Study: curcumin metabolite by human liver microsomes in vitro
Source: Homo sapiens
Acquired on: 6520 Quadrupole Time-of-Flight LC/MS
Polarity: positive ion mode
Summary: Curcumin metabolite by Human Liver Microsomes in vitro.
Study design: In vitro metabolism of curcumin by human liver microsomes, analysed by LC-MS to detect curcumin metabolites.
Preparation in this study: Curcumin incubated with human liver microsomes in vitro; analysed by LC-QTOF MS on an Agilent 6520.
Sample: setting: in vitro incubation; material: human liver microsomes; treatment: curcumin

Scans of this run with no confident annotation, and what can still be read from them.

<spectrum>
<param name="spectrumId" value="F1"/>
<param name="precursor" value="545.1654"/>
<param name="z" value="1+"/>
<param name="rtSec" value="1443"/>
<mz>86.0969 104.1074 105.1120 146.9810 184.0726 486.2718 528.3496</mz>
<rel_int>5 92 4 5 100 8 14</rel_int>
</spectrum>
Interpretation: By mass alone: 104.1074 C5H14NO+, 86.0969 C5H12N+.

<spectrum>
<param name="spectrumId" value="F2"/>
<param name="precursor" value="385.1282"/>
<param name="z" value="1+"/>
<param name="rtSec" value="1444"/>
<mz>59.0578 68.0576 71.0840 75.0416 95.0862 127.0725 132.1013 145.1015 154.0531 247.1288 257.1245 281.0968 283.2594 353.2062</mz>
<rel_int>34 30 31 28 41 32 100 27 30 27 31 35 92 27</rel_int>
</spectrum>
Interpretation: By mass alone: 145.1015 C11H13+, 95.0862 C7H11+.

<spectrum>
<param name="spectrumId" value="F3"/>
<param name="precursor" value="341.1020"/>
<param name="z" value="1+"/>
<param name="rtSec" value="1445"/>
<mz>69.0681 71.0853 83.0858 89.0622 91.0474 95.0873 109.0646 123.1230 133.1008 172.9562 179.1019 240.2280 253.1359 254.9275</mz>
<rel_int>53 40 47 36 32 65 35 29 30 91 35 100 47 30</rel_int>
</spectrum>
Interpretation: By mass alone: 133.1008 C10H13+, 83.0858 C6H11+, 71.0853 C5H11+.

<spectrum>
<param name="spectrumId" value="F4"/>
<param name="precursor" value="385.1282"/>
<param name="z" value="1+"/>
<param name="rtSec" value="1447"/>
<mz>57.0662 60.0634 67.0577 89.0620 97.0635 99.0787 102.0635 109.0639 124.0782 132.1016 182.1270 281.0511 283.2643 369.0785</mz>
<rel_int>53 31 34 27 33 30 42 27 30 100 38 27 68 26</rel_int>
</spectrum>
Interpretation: Tentative composition C21H21O7+. Much of the strong signal is not assigned to this ion.

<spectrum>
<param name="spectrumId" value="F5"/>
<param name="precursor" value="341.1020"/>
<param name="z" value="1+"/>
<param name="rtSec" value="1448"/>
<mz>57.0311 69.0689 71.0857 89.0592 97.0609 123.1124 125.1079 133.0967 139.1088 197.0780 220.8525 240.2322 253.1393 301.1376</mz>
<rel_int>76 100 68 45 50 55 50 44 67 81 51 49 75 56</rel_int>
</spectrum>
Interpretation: Tentative composition C19H17O6+. Much of the strong signal is not assigned to this ion.

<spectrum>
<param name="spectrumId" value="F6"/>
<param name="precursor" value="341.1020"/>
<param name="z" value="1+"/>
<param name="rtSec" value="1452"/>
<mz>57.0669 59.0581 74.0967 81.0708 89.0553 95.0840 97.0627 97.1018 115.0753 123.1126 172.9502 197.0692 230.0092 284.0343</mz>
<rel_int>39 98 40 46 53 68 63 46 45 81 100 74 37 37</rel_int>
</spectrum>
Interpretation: By mass alone: 115.0753 C6H11O2+, 97.1018 C7H13+, 74.0967 C4H12N+.

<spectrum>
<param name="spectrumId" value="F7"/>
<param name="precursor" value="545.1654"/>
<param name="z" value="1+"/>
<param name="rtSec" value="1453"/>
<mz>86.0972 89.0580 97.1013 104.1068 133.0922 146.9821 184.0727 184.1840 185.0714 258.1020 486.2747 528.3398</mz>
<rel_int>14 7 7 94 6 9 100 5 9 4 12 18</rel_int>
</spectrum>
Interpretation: By mass alone: 104.1068 C5H14NO+, 97.1013 C7H13+, 86.0972 C5H12N+.

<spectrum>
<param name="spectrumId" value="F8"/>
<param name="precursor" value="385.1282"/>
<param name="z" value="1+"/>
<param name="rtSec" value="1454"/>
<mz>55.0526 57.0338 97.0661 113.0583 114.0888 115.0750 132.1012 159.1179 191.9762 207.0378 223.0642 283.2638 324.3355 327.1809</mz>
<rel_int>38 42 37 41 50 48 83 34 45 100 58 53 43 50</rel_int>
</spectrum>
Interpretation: By mass alone: 57.0338 C3H5O+.
